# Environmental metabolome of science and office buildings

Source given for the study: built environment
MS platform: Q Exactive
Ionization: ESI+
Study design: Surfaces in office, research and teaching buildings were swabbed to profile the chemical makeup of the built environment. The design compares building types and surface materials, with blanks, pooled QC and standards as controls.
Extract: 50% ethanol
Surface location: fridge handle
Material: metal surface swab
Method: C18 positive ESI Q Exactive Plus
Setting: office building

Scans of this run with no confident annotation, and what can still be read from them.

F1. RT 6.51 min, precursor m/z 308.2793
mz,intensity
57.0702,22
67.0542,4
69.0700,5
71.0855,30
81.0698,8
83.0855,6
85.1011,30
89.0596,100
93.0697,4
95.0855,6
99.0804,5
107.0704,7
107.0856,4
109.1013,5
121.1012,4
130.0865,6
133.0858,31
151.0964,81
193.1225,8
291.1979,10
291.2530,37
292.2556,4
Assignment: Tentatively 2-[2-(2-decoxyethoxy)ethoxy]ethanol, CCCCCCCCCCOCCOCCOCCO or a related isomer (C16H34O4, [M+NH4]+). Likely class: Organooxygen compounds. Confidence 0.53.
Chance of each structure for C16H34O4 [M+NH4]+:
  53% 2-[2-(2-decoxyethoxy)ethoxy]ethanol, CCCCCCCCCCOCCOCCOCCO
  11% 2-[2-[2-(8-methylnonoxy)ethoxy]ethoxy]ethanol, CC(C)CCCCCCCOCCOCCOCCO
  36% none of these
Fragment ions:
  57.0702 C4H9+
  69.0700 C5H9+
  71.0855 C5H11+
  81.0698 C6H9+
  83.0855 C6H11+
  85.1011 C6H13+
  95.0855 C7H11+
  99.0804 C6H11O+
  107.0704 C4H11O3+
  107.0856 C8H11+
  109.1013 C8H13+
  121.1012 C9H13+
  151.0964 C6H15O4+
  291.2530 C16H35O4+ (loss of NH3)

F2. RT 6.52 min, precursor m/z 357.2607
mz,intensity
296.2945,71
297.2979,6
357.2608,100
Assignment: Best ion formula, uncertain: C18H38NaO5+. A better scan would help confirm this.

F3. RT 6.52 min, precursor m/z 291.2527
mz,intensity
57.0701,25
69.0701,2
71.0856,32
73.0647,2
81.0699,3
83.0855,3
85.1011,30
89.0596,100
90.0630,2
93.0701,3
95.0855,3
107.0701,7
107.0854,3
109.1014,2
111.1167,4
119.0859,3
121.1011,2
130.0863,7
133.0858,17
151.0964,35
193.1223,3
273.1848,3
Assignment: [M+H]+ of C16H34O4; probably 2-[2-(2-decoxyethoxy)ethoxy]ethanol, CCCCCCCCCCOCCOCCOCCO or a near isomer. Likely class: Organooxygen compounds. Confidence 0.71.
Chance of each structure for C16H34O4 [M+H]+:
  71% 2-[2-(2-decoxyethoxy)ethoxy]ethanol, CCCCCCCCCCOCCOCCOCCO
  29% none of these
Fragment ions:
  57.0701 C4H9+
  71.0856 C5H11+
  85.1011 C6H13+
  107.0701 C4H11O3+
  151.0964 C6H15O4+

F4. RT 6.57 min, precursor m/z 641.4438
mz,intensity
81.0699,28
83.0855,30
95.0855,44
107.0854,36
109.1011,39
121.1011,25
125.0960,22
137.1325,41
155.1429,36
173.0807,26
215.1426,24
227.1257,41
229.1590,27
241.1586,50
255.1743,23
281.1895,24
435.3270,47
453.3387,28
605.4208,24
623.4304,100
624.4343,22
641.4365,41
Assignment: By mass alone: 173.0807 C8H13O4+, 155.1429 C10H19O+, 137.1325 C10H17+, 125.0960 C8H13O+, 121.1011 C9H13+, 109.1011 C8H13+, 107.0854 C8H11+, 95.0855 C7H11+, 83.0855 C6H11+, 81.0699 C6H9+.

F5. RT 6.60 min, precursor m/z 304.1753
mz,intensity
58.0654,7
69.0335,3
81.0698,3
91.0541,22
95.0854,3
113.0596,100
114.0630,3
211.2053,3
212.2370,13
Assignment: Tentatively C=C(C)C(=O)OCCOCCOCCOC(=O)C(=C)C or a related isomer (C14H22O6, [M+NH4]+). Likely class: Carboxylic acids and derivatives. Confidence 0.52.
Chance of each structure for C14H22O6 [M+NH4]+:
  47% C=C(C)C(=O)OCCOCCOCCOC(=O)C(=C)C
  53% none of these
Fragment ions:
  91.0541 C7H7+
  113.0596 C6H9O2+

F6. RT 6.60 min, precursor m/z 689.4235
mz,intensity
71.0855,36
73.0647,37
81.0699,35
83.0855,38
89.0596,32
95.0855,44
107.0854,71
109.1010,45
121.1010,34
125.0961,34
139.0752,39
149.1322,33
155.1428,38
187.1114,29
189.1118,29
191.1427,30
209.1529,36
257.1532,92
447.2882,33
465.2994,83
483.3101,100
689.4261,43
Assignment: Best ion formula, uncertain: C39H61O10+. Confidence 0.52.
Fragment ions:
  71.0855 C5H11+
  73.0647 C4H9O+
  81.0699 C6H9+
  83.0855 C6H11+
  95.0855 C7H11+
  107.0854 C8H11+
  109.1010 C8H13+
  121.1010 C9H13+
  125.0961 C8H13O+
  139.0752 C8H11O2+
  149.1322 C11H17+
  155.1428 C10H19O+
  187.1114 C13H15O+
  189.1118 C9H17O4+
  191.1427 C13H19O+
  209.1529 C13H21O2+
  257.1532 C17H21O2+
  465.2994 C30H41O4+
  483.3101 C30H43O5+
  689.4261 C39H61O10+ (precursor)

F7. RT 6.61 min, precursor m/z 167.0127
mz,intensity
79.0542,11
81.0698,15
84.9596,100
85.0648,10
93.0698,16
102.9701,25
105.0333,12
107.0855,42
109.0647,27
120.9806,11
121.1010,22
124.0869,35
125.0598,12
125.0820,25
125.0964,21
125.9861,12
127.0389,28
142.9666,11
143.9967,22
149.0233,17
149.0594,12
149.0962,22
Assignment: Probably not a sample metabolite as such: calcium adduct ion, CaC5H7N2O2+. A better scan would help confirm this. Confidence 0.87.

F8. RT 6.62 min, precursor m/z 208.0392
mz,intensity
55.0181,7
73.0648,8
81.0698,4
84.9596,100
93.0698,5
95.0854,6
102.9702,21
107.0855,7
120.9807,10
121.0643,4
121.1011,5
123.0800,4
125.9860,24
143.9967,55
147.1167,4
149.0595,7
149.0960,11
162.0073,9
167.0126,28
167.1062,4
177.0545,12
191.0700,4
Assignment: Probably not a sample metabolite as such: calcium adduct ion, CaC7H10N3O2+. A better scan would help confirm this. Confidence 0.79.

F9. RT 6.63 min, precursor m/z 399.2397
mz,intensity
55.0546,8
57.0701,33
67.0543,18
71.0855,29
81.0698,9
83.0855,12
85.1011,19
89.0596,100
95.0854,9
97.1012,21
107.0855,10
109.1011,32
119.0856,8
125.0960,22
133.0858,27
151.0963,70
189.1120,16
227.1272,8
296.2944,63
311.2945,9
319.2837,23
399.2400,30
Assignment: Best ion formula, uncertain: C18H39O7S+. Confidence 0.60.
Chance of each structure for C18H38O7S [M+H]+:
  43% 2-[2-(2-dodecoxyethoxy)ethoxy]ethyl hydrogen sulfate, CCCCCCCCCCCCOCCOCCOCCOS(=O)(=O)O
  57% none of these
Fragment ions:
  55.0546 C4H7+
  57.0701 C4H9+
  67.0543 C5H7+
  71.0855 C5H11+
  81.0698 C6H9+
  83.0855 C6H11+
  85.1011 C6H13+
  89.0596 C4H9O2+
  95.0854 C7H11+
  97.1012 C7H13+
  107.0855 C8H11+
  109.1011 C8H13+
  119.0856 C9H11+
  125.0960 C8H13O+
  133.0858 C6H13O3+
  151.0963 C6H15O4+
  189.1120 C9H17O4+
  319.2837 C18H39O4+ (loss of SO3)
  399.2400 C18H39O7S+ (precursor)

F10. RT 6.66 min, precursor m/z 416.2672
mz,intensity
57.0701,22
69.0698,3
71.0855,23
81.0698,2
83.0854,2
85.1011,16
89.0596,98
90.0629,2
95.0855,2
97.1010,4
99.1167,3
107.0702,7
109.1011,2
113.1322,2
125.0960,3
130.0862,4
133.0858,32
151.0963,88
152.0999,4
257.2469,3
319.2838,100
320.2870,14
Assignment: Tentatively 2-[2-(2-dodecoxyethoxy)ethoxy]ethyl hydrogen sulfate, CCCCCCCCCCCCOCCOCCOCCOS(=O)(=O)O or a related isomer (C18H38O7S, [M+NH4]+). Likely class: Organic sulfuric acids and derivatives. Confidence 0.70.
Chance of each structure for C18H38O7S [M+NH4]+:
  70% 2-[2-(2-dodecoxyethoxy)ethoxy]ethyl hydrogen sulfate, CCCCCCCCCCCCOCCOCCOCCOS(=O)(=O)O
  30% none of these
Fragment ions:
  57.0701 C4H9+
  71.0855 C5H11+
  85.1011 C6H13+
  89.0596 C4H9O2+
  107.0702 C4H11O3+
  133.0858 C6H13O3+
  151.0963 C6H15O4+
  319.2838 C18H39O4+ (loss of H3NO3S)

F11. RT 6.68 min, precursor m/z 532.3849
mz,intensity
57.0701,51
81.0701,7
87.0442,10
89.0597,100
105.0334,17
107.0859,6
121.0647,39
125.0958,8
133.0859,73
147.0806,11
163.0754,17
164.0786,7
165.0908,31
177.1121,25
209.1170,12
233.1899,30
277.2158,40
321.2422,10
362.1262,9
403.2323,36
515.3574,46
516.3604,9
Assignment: [M+NH4]+ of C28H50O8, probably CC(C)(C)CC(C)(C)c1ccc(OCCOCCOCCOCCOCCOCCOCCO)cc1. Likely class: Benzene and substituted derivatives. Confidence 0.73.
Chance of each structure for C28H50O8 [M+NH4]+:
  73% CC(C)(C)CC(C)(C)c1ccc(OCCOCCOCCOCCOCCOCCOCCO)cc1
  27% none of these
Fragment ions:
  57.0701 C4H9+
  81.0701 C6H9+
  87.0442 C4H7O2+
  105.0334 C7H5O+
  107.0859 C8H11+
  121.0647 C8H9O+
  125.0958 C8H13O+
  147.0806 C10H11O+
  163.0754 C10H11O2+
  165.0908 C10H13O2+
  209.1170 C12H17O3+
  233.1899 C16H25O+
  277.2158 C18H29O2+
  403.2323 C20H35O8+
  515.3574 C28H51O8+ (loss of NH3)

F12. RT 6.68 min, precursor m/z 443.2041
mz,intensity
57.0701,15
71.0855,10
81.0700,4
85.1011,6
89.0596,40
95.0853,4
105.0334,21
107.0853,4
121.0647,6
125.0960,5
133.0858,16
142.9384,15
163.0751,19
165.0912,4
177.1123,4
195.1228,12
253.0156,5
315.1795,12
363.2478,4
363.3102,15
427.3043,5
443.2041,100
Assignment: Ranked ion formulas (unconfirmed): C18H36O10P+ (77% of fragment height); C23H32NaO7+ (77% of fragment height). Top candidate: [M+H]+ of C18H35O10P. Under C18H36O10P+: peaks explained: 315.1795 C16H27O6+, 195.1228 C8H19O5+, 177.1123 C8H17O4+, 165.0912 C10H13O2+, 163.0751 C10H11O2+, 133.0858 C6H13O3+, 125.0960 C8H13O+, 121.0647 C8H9O+, 107.0853 C8H11+, 105.0334 C7H5O+, 95.0853 C7H11+, 89.0596 C4H9O2+, 85.1011 C6H13+, 81.0700 C6H9+, 71.0855 C5H11+, 57.0701 C4H9+.

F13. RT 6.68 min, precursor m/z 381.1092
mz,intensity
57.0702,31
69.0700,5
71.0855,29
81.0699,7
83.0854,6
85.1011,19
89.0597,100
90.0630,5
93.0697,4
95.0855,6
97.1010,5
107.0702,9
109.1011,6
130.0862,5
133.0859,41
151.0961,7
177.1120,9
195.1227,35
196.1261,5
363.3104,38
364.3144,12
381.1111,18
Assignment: By mass alone: 133.0859 C6H13O3+, 109.1011 C8H13+, 107.0702 C4H11O3+, 95.0855 C7H11+, 89.0597 C4H9O2+, 85.1011 C6H13+, 83.0854 C6H11+, 81.0699 C6H9+, 71.0855 C5H11+, 69.0700 C5H9+, 57.0702 C4H9+. Commonly read as 133.0859 (polyethylene glycol unit), 89.0597 (polyethylene glycol unit), though other structures fit.

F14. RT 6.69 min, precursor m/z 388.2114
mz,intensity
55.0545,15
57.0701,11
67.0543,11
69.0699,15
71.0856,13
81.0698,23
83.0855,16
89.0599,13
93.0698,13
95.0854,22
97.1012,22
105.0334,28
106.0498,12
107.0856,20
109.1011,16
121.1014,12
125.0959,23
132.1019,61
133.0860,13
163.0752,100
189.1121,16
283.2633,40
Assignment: The ion is C22H30NO5+. A better scan would help confirm this. Confidence 0.94.
Fragment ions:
  55.0545 C4H7+
  57.0701 C4H9+
  67.0543 C5H7+
  69.0699 C5H9+
  71.0856 C5H11+
  81.0698 C6H9+
  83.0855 C6H11+
  93.0698 C7H9+
  95.0854 C7H11+
  97.1012 C7H13+
  105.0334 C7H5O+
  107.0856 C8H11+
  109.1011 C8H13+
  121.1014 C9H13+
  125.0959 C8H13O+
  163.0752 C10H11O2+
  189.1121 C9H17O4+

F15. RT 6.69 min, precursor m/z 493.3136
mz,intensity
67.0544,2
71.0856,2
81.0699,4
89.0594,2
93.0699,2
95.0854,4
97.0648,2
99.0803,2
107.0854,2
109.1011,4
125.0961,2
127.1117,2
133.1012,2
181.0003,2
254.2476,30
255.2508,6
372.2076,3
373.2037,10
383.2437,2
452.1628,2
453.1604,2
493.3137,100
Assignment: The ion is C26H46NaO7+. Another ion of the same compound would help confirm this.

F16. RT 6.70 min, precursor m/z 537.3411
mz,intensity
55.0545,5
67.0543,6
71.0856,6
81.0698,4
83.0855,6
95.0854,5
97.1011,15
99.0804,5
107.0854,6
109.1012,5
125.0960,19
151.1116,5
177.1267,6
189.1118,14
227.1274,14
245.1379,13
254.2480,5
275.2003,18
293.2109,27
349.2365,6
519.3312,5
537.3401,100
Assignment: The ion is C28H50NaO8+. Likely class: Benzene and substituted derivatives. Another ion of the same compound would help confirm this. Confidence 0.94.
Fragment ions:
  55.0545 C4H7+
  67.0543 C5H7+
  71.0856 C5H11+
  81.0698 C6H9+
  83.0855 C6H11+
  95.0854 C7H11+
  97.1011 C7H13+
  99.0804 C6H11O+
  107.0854 C8H11+
  109.1012 C8H13+
  125.0960 C8H13O+
  151.1116 C10H15O+
  177.1267 C12H17O+
  189.1118 C9H17O4+
  227.1274 C12H19O4+
  245.1379 C12H21O5+
  275.2003 C18H27O2+
  293.2109 C18H29O3+
  349.2365 C21H33O4+
  537.3401 C28H50NaO8+ (precursor)

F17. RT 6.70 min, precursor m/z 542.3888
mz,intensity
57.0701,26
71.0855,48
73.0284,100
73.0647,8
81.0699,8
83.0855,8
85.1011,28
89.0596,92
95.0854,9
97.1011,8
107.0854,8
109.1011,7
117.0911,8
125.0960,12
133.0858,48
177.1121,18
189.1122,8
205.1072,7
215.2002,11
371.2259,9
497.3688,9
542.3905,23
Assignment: Tentatively CCCCCCCCCCOCCOCCOCCOCCOCCOCCOCCOCC(=O)O or a related isomer (C26H52O10, [M+NH4]+). A better scan would help confirm this. Confidence 0.52.
Chance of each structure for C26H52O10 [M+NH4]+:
  52% CCCCCCCCCCOCCOCCOCCOCCOCCOCCOCCOCC(=O)O
  48% none of these
Fragment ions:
  57.0701 C4H9+
  71.0855 C5H11+
  73.0284 C3H5O2+
  73.0647 C4H9O+
  81.0699 C6H9+
  83.0855 C6H11+
  85.1011 C6H13+
  89.0596 C4H9O2+
  95.0854 C7H11+
  97.1011 C7H13+
  107.0854 C8H11+
  109.1011 C8H13+
  117.0911 C6H13O2+
  125.0960 C8H13O+
  133.0858 C6H13O3+
  177.1121 C8H17O4+
  189.1122 C9H17O4+
  205.1072 C9H17O5+
  215.2002 C13H27O2+
  497.3688 C25H53O9+ (loss of CH3NO)
  542.3905 C26H56NO10+ (precursor)

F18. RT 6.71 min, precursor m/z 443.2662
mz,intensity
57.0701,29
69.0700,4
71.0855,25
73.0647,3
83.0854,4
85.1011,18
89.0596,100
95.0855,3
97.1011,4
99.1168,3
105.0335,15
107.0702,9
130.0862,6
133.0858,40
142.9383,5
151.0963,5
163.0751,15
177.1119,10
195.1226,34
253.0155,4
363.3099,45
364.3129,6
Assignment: Tentatively CCCCCCCCCCCCOCCOCCOCCOCCOS(=O)(=O)O or a related isomer (C20H42O8S, [M+H]+). Likely class: Organic sulfuric acids and derivatives. Confidence 0.52.
Chance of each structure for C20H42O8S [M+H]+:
  52% CCCCCCCCCCCCOCCOCCOCCOCCOS(=O)(=O)O
  48% none of these
Fragment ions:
  57.0701 C4H9+
  71.0855 C5H11+
  85.1011 C6H13+
  89.0596 C4H9O2+
  97.1011 C7H13+
  105.0335 C7H5O+
  107.0702 C4H11O3+
  133.0858 C6H13O3+
  151.0963 C6H15O4+
  163.0751 C10H11O2+
  177.1119 C8H17O4+
  195.1226 C8H19O5+
  363.3099 C20H43O5+ (loss of SO3)

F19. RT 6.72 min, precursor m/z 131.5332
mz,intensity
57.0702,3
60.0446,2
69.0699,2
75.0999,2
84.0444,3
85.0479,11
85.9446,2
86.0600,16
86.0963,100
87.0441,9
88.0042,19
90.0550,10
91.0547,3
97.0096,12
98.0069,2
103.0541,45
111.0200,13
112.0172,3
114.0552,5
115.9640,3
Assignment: Unassigned.

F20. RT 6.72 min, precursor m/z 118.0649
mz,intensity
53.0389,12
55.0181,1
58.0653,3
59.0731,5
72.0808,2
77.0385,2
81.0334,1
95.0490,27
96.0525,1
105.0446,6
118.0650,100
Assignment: Best ion formula, uncertain: C8H8N+.

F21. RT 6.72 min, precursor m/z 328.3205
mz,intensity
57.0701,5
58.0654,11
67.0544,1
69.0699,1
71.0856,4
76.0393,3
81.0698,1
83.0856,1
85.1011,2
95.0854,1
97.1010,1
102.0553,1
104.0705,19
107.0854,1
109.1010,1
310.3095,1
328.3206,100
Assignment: [M+H]+ of C20H41NO2; probably carboxymethyl-hexadecyl-dimethylazanium, CCCCCCCCCCCCCCCC[N+](C)(C)CC(=O)[O-] or a near isomer. Likely class: Carboxylic acids and derivatives. Confidence 0.80.
Chance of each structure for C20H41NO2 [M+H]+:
  80% carboxymethyl-hexadecyl-dimethylazanium, CCCCCCCCCCCCCCCC[N+](C)(C)CC(=O)[O-]
  20% none of these
Fragment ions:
  57.0701 C4H9+
  58.0654 C3H8N+
  69.0699 C5H9+
  71.0856 C5H11+
  76.0393 C2H6NO2+
  81.0698 C6H9+
  83.0856 C6H11+
  85.1011 C6H13+
  95.0854 C7H11+
  104.0705 C4H10NO2+
  109.1010 C8H13+
  310.3095 C20H40NO+ (loss of H2O)
  328.3206 C20H42NO2+ (precursor)

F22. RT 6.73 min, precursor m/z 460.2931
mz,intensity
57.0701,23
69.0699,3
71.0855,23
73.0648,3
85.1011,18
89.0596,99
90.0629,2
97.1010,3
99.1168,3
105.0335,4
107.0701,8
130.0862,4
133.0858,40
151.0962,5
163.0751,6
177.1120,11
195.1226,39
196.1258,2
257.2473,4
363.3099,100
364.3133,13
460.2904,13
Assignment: Tentatively CCCCCCCCCCCCOCCOCCOCCOCCOS(=O)(=O)O or a related isomer (C20H42O8S, [M+NH4]+). Confidence 0.56.
Chance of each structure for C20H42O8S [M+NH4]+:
  56% CCCCCCCCCCCCOCCOCCOCCOCCOS(=O)(=O)O
  44% none of these
Fragment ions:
  57.0701 C4H9+
  71.0855 C5H11+
  85.1011 C6H13+
  89.0596 C4H9O2+
  105.0335 C7H5O+
  107.0701 C4H11O3+
  133.0858 C6H13O3+
  151.0962 C6H15O4+
  163.0751 C10H11O2+
  177.1120 C8H17O4+
  195.1226 C8H19O5+
  257.2473 C16H33O2+
  363.3099 C20H43O5+ (loss of H3NO3S)
  460.2904 C20H46NO8S+ (precursor)
